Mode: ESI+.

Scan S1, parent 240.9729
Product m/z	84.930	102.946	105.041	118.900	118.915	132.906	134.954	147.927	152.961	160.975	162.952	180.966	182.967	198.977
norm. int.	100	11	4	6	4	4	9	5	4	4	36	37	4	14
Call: Likely inorganic or metal-containing ion. This scan alone may not settle the call. RT = 1.1 min

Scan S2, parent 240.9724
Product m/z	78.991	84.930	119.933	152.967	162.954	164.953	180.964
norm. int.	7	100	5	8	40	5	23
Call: Likely inorganic or metal-containing ion. RT = 1.8 min

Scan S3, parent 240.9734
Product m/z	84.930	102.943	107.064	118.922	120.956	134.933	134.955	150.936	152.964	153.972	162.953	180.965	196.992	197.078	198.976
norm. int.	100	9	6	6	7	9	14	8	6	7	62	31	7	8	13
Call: Likely inorganic or metal-containing ion. RT = 1.8 min

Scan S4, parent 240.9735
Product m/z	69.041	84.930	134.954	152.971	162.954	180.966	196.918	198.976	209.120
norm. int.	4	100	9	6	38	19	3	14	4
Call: Likely inorganic or metal-containing ion. RT = 1.9 min

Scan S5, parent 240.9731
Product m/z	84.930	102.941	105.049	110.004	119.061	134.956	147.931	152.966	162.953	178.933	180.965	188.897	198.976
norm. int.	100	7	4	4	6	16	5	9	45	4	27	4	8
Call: Likely inorganic or metal-containing ion. RT = 1.9 min

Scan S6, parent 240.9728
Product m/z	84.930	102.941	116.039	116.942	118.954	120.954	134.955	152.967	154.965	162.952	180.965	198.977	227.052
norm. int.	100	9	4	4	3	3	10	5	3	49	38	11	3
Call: Likely inorganic or metal-containing ion. RT = 2.0 min

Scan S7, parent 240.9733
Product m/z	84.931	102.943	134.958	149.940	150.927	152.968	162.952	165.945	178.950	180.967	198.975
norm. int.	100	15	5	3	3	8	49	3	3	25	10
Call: Likely inorganic or metal-containing ion. RT = 2.1 min

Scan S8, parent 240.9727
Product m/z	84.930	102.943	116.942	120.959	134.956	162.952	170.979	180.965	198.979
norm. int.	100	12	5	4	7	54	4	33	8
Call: Likely inorganic or metal-containing ion. RT = 2.1 min

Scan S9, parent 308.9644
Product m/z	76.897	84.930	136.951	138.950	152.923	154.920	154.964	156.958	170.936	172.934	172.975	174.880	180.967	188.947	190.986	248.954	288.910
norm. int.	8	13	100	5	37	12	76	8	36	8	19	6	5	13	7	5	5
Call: Likely inorganic or metal-containing ion. RT = 2.2 min

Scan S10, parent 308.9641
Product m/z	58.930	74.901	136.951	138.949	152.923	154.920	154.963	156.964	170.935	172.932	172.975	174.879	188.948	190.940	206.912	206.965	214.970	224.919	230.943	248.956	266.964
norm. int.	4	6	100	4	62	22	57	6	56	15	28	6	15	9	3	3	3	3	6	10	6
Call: Likely inorganic or metal-containing ion. RT = 2.4 min

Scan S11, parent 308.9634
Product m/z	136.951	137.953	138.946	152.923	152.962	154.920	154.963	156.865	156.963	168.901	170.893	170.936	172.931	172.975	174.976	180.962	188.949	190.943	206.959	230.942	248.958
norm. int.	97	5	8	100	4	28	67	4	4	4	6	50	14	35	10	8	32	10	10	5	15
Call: Likely inorganic or metal-containing ion. RT = 2.4 min

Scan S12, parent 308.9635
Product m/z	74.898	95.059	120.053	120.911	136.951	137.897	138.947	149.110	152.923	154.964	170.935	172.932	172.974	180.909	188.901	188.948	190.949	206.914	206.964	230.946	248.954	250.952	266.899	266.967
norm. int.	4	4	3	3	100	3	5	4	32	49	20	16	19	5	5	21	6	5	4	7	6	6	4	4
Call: Likely inorganic or metal-containing ion. RT = 2.5 min

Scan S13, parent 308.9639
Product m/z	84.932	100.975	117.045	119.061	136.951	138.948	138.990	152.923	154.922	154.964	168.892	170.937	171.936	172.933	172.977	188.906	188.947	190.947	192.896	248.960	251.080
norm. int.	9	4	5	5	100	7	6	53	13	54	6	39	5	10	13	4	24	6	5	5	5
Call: Likely inorganic or metal-containing ion. RT = 2.5 min

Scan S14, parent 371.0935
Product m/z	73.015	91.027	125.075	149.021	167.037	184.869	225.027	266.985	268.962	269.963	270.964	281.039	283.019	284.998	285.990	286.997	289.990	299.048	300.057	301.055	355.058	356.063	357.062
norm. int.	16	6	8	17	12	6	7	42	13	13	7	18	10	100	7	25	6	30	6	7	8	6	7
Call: Likely iron adduct ion: FeC14H23N2O6+. This scan alone may not settle the call. RT = 7.2 min

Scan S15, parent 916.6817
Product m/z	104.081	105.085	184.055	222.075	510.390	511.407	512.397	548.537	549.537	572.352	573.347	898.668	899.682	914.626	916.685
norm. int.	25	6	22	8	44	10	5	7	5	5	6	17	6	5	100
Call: Neutral losses: H2O to 898.668. RT = 7.3 min

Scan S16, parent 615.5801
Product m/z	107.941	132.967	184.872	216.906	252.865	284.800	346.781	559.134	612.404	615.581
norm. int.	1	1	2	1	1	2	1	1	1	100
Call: Likely inorganic or metal-containing ion. This scan alone may not settle the call. RT = 9.2 min

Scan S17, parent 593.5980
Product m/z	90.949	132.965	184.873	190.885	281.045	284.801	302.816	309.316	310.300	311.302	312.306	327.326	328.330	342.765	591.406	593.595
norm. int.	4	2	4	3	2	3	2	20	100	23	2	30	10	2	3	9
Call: Formula candidates: C38H77N2O2+ (46% of fragment height). RT = 9.3 min

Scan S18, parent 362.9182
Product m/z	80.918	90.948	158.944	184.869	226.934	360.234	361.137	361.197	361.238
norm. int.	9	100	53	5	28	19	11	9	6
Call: Likely inorganic or metal-containing ion. RT = 9.9 min

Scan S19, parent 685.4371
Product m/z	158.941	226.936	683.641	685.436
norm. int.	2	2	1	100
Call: Tentative composition C42H63NaO4P+. Another ion of the same compound would help confirm this. RT = 10.1 min

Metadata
Study organism: Rivulariaceae
MS platform: maXis
Method: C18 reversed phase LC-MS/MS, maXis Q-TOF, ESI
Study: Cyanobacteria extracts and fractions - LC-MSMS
